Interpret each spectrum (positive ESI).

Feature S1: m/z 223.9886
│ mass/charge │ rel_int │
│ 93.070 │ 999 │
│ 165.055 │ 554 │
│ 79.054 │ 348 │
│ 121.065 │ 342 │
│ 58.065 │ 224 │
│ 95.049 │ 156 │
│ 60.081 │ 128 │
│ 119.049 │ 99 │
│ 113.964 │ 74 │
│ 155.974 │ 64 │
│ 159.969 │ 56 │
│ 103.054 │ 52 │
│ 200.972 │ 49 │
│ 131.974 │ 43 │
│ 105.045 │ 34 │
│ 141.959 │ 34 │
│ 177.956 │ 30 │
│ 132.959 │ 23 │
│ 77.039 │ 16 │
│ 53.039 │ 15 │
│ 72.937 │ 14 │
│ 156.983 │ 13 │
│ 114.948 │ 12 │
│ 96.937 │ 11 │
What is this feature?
Reads as inorganic or metal-containing ion. A better scan would help confirm this. Estimated probability 0.78. tR 5.6 min.

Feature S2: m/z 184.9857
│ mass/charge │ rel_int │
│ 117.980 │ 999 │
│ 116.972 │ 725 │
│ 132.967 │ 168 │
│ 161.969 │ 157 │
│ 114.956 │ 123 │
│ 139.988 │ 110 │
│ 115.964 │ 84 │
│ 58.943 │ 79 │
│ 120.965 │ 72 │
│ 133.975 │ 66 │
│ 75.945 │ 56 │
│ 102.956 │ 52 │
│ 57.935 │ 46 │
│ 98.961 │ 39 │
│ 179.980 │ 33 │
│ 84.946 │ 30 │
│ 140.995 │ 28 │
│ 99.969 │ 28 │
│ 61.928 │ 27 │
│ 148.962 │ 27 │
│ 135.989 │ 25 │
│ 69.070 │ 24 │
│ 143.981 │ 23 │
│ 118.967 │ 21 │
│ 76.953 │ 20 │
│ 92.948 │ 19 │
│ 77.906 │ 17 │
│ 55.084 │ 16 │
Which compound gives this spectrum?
Reads as inorganic or metal-containing ion. Estimated probability 0.80. tR 5.6 min.

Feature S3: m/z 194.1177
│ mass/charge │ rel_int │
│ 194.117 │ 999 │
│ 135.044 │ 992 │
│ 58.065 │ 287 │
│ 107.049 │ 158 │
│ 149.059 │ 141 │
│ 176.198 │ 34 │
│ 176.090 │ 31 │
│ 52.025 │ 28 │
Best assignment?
[M]+ of C11H16NO2; best candidate, uncertain: (4-carboxyphenyl)methyl-trimethylazanium, C[N+](C)(C)Cc1ccc(C(=O)O)cc1. Estimated probability 0.57. tR 5.6 min.
Assigned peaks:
- m/z 58.065 C3H8N+
- m/z 107.049 C7H7O+ (C4H9NO lost)
- m/z 135.044 C8H7O2+ (C3H9N lost)
- m/z 149.059 C9H9O2+ (C2H7N lost)
- m/z 194.117 C11H16NO2+ (precursor)
Candidates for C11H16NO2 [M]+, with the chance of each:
- (4-carboxyphenyl)methyl-trimethylazanium, C[N+](C)(C)Cc1ccc(C(=O)O)cc1: 57%
- (3-carboxyphenyl)methyl-trimethylazanium, C[N+](C)(C)Cc1cccc(C(=O)O)c1: 6%
- other: 37%

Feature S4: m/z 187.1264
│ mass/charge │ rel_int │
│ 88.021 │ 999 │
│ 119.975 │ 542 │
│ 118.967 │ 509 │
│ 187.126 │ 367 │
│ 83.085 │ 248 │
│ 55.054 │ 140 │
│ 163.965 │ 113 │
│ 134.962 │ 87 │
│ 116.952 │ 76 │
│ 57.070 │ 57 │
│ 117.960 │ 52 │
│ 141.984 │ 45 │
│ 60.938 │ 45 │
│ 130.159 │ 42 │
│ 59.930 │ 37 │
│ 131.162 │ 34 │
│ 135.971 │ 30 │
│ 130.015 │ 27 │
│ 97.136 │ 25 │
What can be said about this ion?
Likely 3-cyclohexyl-1,1-dimethylthiourea, CN(C)C(=S)NC1CCCCC1 (C9H18N2S, [M+H]+). Estimated probability 0.73. tR 5.6 min.
Assigned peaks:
- m/z 55.054 C4H7+
- m/z 57.070 C4H9+
- m/z 83.085 C6H11+ from *C1CCCCC1
- m/z 88.021 C3H6NS+ (C6H13N lost)
- m/z 187.126 C9H19N2S+ (precursor)
Candidates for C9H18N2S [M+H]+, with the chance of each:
- 3-cyclohexyl-1,1-dimethylthiourea, CN(C)C(=S)NC1CCCCC1: 73%
- other: 27%

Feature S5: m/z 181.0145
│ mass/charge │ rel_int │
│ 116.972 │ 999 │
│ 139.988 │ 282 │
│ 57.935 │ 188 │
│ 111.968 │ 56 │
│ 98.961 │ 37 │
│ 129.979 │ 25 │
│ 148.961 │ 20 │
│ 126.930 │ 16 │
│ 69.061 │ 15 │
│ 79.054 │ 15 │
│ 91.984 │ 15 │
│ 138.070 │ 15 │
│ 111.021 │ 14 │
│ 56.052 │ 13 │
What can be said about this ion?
Reads as inorganic or metal-containing ion. Estimated probability 0.80. tR 5.6 min.

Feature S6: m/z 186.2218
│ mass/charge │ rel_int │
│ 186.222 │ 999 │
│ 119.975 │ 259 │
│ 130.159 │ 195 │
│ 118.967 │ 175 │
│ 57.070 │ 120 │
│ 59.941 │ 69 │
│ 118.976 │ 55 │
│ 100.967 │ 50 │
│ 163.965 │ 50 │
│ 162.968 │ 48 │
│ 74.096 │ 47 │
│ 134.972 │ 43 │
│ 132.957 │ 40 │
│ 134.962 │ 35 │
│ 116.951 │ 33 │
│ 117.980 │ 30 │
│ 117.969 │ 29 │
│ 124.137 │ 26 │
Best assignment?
Composition C12H28N+; not identified further. tR 5.6 min.

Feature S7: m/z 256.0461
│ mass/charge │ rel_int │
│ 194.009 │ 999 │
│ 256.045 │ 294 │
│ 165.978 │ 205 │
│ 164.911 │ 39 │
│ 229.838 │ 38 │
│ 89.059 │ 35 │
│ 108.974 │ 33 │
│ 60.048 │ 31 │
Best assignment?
Ion formula probably C11H14NO2S2+. Class: Benzothiazoles. Estimated probability 0.76. tR 5.6 min.
Assigned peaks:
- m/z 165.978 C7H4NS2+ (C4H10O2 lost)
- m/z 194.009 C9H8NS2+ (C2H6O2 lost)
- m/z 256.045 C11H14NO2S2+ (precursor)

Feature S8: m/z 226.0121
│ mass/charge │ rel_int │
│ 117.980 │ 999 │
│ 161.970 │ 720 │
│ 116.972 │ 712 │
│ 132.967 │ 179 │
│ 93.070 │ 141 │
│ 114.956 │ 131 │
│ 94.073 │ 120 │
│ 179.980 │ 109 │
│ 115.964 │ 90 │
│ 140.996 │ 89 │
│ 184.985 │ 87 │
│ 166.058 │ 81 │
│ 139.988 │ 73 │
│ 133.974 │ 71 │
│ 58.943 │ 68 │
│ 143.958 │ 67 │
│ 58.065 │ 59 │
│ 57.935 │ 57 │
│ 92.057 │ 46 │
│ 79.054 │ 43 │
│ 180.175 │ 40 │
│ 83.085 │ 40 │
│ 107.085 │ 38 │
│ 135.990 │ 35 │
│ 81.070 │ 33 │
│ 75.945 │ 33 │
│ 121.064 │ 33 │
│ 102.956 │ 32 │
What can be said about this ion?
Reads as inorganic or metal-containing ion. Estimated probability 0.80. tR 5.6 min.

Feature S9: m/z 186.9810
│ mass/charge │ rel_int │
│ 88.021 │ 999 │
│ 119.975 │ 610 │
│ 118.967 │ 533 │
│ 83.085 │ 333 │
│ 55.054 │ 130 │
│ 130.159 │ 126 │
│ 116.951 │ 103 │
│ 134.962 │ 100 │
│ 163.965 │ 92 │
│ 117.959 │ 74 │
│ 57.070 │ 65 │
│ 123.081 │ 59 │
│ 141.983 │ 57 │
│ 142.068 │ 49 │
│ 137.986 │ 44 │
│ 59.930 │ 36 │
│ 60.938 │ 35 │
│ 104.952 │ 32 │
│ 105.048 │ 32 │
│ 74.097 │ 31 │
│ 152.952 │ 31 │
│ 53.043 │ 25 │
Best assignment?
Reads as inorganic or metal-containing ion. A better scan would help confirm this. Estimated probability 0.78. tR 5.6 min.

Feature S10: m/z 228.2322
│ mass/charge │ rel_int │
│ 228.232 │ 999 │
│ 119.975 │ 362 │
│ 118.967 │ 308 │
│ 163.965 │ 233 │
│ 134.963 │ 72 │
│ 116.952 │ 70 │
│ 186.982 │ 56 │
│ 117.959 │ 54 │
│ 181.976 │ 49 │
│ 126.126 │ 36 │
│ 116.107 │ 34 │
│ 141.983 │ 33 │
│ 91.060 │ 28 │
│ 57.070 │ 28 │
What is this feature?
Reads as inorganic or metal-containing ion. Estimated probability 0.80. tR 5.6 min.

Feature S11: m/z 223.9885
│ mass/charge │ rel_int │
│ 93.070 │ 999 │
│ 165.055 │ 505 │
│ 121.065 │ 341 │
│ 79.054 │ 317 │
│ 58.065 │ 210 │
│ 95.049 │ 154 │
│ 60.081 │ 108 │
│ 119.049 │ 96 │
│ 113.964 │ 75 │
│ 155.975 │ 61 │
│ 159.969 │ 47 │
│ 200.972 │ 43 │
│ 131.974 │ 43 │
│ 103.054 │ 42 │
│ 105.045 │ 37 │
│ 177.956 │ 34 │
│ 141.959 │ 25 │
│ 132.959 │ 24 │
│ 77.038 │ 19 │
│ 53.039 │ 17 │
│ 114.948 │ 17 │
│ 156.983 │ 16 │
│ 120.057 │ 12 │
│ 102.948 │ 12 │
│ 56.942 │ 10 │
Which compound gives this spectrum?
Reads as inorganic or metal-containing ion. A better scan would help confirm this. Estimated probability 0.78. tR 5.7 min.

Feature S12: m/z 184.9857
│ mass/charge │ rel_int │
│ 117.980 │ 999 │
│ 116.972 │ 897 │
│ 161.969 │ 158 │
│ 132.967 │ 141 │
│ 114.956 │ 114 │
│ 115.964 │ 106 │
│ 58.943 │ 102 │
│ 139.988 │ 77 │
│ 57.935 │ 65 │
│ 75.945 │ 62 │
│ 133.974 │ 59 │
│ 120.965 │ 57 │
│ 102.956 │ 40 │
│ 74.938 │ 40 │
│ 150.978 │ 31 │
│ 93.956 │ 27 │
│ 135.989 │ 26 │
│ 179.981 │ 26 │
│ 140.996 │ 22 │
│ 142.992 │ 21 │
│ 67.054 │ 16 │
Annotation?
Reads as inorganic or metal-containing ion. Estimated probability 0.80. tR 5.7 min.

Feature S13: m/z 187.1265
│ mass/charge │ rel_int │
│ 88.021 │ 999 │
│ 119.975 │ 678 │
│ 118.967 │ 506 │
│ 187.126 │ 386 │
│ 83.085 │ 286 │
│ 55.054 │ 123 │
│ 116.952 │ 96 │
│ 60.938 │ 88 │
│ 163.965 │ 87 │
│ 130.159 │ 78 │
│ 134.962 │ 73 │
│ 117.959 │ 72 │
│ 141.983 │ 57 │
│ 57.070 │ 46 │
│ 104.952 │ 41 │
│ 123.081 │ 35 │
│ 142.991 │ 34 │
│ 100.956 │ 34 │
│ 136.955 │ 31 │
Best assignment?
Likely 3-cyclohexyl-1,1-dimethylthiourea, CN(C)C(=S)NC1CCCCC1 (C9H18N2S, [M+H]+). Estimated probability 0.73. tR 5.7 min.
Assigned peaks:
- m/z 55.054 C4H7+
- m/z 57.070 C4H9+
- m/z 83.085 C6H11+ from *C1CCCCC1
- m/z 88.021 C3H6NS+ (C6H13N lost)
- m/z 187.126 C9H19N2S+ (precursor)
Candidates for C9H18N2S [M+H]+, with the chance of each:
- 3-cyclohexyl-1,1-dimethylthiourea, CN(C)C(=S)NC1CCCCC1: 73%
- other: 27%

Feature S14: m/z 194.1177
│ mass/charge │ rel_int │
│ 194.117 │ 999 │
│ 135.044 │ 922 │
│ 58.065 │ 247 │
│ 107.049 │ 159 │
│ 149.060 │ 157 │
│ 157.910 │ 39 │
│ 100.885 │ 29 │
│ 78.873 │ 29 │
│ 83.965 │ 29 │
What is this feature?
[M]+ of C11H16NO2; best candidate, uncertain: (4-carboxyphenyl)methyl-trimethylazanium, C[N+](C)(C)Cc1ccc(C(=O)O)cc1. Estimated probability 0.56. tR 5.7 min.
Assigned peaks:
- m/z 58.065 C3H8N+
- m/z 107.049 C7H7O+ (C4H9NO lost)
- m/z 135.044 C8H7O2+ (C3H9N lost)
- m/z 149.060 C9H9O2+ (C2H7N lost)
- m/z 194.117 C11H16NO2+ (precursor)
Candidates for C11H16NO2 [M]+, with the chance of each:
- (4-carboxyphenyl)methyl-trimethylazanium, C[N+](C)(C)Cc1ccc(C(=O)O)cc1: 56%
- (3-carboxyphenyl)methyl-trimethylazanium, C[N+](C)(C)Cc1cccc(C(=O)O)c1: 6%
- other: 38%

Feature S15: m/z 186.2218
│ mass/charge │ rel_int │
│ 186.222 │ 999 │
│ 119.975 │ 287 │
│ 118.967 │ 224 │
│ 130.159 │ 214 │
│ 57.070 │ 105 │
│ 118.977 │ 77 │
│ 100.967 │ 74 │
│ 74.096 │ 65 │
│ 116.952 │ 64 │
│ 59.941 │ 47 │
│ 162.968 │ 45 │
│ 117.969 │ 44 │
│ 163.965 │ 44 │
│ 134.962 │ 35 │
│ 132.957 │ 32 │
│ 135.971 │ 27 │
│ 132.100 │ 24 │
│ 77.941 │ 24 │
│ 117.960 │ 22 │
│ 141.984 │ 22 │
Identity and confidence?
Composition C12H28N+; not identified further. tR 5.7 min.

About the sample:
Acquired on: Q Exactive
This injection: run type: blank
Project: BAAT knockout mouse metabolome
